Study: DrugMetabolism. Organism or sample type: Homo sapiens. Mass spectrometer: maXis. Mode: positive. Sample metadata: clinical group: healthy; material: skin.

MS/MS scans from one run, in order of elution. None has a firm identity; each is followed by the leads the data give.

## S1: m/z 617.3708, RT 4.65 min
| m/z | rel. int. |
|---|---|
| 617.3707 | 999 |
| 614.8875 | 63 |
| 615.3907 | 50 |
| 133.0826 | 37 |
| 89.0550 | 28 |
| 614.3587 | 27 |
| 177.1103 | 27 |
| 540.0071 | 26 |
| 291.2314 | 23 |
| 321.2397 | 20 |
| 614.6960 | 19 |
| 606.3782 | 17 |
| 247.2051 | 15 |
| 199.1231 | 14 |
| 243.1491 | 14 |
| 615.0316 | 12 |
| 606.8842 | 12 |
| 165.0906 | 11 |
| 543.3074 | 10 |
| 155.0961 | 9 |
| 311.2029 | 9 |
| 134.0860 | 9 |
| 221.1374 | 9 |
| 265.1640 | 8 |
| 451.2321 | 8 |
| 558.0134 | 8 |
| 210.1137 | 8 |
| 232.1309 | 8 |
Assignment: Best ion formula, uncertain: C28H57O14+. A better scan would help confirm this.

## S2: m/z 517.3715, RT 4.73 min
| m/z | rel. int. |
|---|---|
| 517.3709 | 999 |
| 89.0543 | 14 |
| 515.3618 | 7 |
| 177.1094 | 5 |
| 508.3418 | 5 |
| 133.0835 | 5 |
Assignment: Best ion formula, uncertain: C26H54NaO8+. A better scan would help confirm this.

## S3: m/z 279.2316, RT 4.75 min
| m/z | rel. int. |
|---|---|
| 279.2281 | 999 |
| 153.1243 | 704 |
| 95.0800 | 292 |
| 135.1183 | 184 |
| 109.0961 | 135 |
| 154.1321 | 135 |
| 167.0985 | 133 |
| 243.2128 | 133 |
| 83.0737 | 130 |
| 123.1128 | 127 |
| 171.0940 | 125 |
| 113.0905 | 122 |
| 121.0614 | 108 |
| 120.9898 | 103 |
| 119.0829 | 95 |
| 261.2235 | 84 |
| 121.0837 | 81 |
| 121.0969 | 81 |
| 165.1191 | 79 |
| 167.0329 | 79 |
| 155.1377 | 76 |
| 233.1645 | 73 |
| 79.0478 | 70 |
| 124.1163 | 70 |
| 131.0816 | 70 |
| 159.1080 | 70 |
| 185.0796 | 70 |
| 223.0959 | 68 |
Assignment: The ion is C18H31O2+. A better scan would help confirm this. Much of the strong signal is not assigned to this ion.

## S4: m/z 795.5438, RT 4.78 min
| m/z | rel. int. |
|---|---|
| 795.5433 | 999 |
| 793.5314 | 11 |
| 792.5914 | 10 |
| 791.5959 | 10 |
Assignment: Best ion formula, uncertain: C39H80NaO14+. Another ion of the same compound would help confirm this.

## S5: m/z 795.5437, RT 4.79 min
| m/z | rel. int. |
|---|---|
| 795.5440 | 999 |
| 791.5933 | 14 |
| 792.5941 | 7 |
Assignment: Best ion formula, uncertain: C39H80NaO14+. Another ion of the same compound would help confirm this.

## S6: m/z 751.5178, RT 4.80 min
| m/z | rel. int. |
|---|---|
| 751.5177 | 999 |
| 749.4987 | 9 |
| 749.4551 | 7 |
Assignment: The ion is C37H76NaO13+. Another ion of the same compound would help confirm this.

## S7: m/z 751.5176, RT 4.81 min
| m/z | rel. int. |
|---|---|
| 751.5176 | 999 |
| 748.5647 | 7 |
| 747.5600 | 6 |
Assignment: The ion is C37H76NaO13+. Another ion of the same compound would help confirm this.

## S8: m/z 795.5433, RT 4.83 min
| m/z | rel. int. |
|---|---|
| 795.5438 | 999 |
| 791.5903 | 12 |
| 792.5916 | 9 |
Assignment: Best ion formula, uncertain: C39H80NaO14+. Another ion of the same compound would help confirm this.

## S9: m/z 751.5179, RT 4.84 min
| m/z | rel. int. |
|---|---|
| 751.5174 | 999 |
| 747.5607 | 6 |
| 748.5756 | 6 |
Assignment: The ion is C37H76NaO13+. Another ion of the same compound would help confirm this.

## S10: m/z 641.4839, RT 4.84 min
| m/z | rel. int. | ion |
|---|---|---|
| 641.4823 | 999 | C33H69O11+ (precursor) |
| 133.0830 | 688 |  |
| 177.1108 | 375 | C8H17O4+ |
| 89.0549 | 283 |  |
| 221.1366 | 179 | C10H21O5+ |
| 459.2812 | 178 | C20H43O11+ |
| 271.2637 | 136 | C17H35O2+ |
| 315.2910 | 105 | C19H39O3+ |
| 265.1629 | 88 | C12H25O6+ |
| 309.1968 | 73 |  |
| 134.0858 | 67 |  |
| 183.2071 | 67 |  |
| 639.3967 | 65 |  |
| 117.0872 | 57 |  |
| 113.1273 | 57 |  |
| 99.1124 | 56 |  |
| 597.4553 | 55 | C31H65O10+ (loss of C2H4O) |
| 441.2691 | 53 | C20H41O10+ |
| 127.1443 | 53 |  |
| 85.0953 | 51 |  |
| 161.1152 | 49 | C8H17O3+ |
| 87.0397 | 48 |  |
| 131.0666 | 47 |  |
| 227.2358 | 42 | C15H31O+ |
| 353.2096 | 41 |  |
| 111.1120 | 39 |  |
| 178.1136 | 38 |  |
| 283.1774 | 35 |  |
Assignment: Best ion formula, uncertain: C33H69O11+. A better scan would help confirm this. (p = 0.73).
Ranked candidates for C33H68O11 [M+H]+: C13-Alcohol-10-ethoxylate, CCCCCCCCCCCCCOCCOCCOCCOCCOCCOCCOCCOCCOCCOCCO 24%; something else 76%

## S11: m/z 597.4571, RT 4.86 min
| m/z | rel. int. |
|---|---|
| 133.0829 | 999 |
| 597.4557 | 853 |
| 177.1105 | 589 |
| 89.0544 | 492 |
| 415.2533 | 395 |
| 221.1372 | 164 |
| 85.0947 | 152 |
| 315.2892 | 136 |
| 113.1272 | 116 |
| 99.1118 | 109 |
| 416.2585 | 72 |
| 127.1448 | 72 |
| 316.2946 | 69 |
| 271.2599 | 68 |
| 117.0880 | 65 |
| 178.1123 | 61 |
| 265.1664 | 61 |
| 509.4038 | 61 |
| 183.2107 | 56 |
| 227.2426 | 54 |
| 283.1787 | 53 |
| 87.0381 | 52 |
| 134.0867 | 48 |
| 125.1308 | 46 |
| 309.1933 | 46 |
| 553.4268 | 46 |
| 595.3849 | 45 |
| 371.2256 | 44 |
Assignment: C31H65O10+; most likely C31H64O10 as [M+H]+. No structure assigned.

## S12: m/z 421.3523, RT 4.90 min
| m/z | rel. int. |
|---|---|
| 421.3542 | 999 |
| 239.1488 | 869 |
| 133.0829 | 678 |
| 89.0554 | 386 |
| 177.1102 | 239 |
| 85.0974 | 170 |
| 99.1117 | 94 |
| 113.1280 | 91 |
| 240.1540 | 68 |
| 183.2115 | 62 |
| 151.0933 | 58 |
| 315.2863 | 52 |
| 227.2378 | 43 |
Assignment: The ion is C23H49O6+. A better scan would help confirm this.

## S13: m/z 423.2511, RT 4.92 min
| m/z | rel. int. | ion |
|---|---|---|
| 180.9880 | 999 | C4H6O6P+ |
| 237.0517 | 325 | C8H14O6P+ |
| 198.9986 | 197 | C4H8O7P+ |
| 367.1881 | 188 | C16H32O7P+ (loss of C4H8) |
| 423.2505 | 185 | C20H40O7P+ (precursor) |
| 311.1262 | 155 | C12H24O7P+ |
| 293.1147 | 154 | C12H22O6P+ |
| 162.9767 | 130 | C4H4O5P+ |
| 152.9922 | 86 |  |
| 239.1483 | 80 |  |
| 349.1779 | 69 | C16H30O6P+ (loss of C4H10O) |
| 421.3530 | 66 |  |
| 255.0632 | 51 | C8H16O7P+ |
| 133.0828 | 50 |  |
| 134.9816 | 50 |  |
| 89.0545 | 49 |  |
Assignment: Likely dibutyl 2-dibutoxyphosphorylbutanedioate, CCCCOC(=O)CC(C(=O)OCCCC)P(=O)(OCCCC)OCCCC (C20H39O7P, [M+H]+). (p = 0.76).
Ranked candidates for C20H39O7P [M+H]+: dibutyl 2-dibutoxyphosphorylbutanedioate, CCCCOC(=O)CC(C(=O)OCCCC)P(=O)(OCCCC)OCCCC 76%; something else 24%

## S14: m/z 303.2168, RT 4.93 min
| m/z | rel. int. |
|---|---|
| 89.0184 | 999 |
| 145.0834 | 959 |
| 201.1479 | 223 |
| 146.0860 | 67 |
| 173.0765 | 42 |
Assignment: The ion is C16H31O5+. A better scan would help confirm this. Much of the strong signal is not assigned to this ion.

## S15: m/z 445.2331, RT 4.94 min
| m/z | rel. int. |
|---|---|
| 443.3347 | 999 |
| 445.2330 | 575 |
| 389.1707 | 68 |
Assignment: Best ion formula, uncertain: C20H39NaO7P+. Much of the strong signal is not assigned to this ion.

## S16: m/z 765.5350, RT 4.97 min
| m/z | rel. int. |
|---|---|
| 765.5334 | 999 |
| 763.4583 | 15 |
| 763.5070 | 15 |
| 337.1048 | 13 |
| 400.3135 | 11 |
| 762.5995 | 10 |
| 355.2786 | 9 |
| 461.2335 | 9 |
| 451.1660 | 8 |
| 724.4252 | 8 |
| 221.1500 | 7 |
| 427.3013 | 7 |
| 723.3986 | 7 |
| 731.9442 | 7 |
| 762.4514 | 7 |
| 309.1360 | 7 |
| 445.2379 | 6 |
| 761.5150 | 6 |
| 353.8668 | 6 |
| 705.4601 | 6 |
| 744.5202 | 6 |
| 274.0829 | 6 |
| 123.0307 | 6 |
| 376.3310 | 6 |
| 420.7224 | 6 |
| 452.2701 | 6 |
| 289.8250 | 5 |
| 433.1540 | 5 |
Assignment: Best ion formula, uncertain: C42H79NaO8P+. Another ion of the same compound would help confirm this.

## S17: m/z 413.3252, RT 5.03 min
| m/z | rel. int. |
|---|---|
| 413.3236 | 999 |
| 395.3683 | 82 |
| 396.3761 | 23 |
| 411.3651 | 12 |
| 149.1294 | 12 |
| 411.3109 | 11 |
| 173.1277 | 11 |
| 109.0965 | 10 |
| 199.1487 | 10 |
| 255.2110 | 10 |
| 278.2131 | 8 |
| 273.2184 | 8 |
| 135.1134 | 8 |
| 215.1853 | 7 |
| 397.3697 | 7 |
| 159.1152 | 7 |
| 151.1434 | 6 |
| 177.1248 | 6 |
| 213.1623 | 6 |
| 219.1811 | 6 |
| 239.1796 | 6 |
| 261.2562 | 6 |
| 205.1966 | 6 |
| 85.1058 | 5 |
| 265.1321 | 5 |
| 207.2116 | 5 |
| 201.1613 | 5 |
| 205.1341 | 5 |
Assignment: Best ion formula, uncertain: C22H46NaO5+. Another ion of the same compound would help confirm this.

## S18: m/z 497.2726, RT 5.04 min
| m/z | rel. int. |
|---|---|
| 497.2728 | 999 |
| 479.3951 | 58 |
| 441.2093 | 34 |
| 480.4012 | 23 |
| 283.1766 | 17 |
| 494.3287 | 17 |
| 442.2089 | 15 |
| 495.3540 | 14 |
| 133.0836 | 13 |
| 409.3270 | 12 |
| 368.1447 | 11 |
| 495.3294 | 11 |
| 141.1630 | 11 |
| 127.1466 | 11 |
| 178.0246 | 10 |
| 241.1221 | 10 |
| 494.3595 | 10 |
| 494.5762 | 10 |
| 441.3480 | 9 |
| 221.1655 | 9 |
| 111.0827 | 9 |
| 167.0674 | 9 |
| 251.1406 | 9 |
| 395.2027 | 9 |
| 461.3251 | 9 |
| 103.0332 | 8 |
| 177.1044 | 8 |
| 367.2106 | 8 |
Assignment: The ion is C24H42NaO9+. Another ion of the same compound would help confirm this.

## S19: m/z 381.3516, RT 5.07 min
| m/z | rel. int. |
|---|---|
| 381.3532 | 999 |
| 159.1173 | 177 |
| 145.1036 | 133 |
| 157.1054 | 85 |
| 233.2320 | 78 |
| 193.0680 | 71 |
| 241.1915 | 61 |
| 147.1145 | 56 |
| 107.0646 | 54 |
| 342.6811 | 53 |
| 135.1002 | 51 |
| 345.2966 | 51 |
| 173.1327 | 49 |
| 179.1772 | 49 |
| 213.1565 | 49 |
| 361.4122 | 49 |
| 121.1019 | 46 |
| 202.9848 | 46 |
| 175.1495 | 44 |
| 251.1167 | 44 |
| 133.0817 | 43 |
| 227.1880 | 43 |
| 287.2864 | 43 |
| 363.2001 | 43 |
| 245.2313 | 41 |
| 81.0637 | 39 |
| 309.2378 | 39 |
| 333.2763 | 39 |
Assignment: The ion is C28H45+. A better scan would help confirm this.
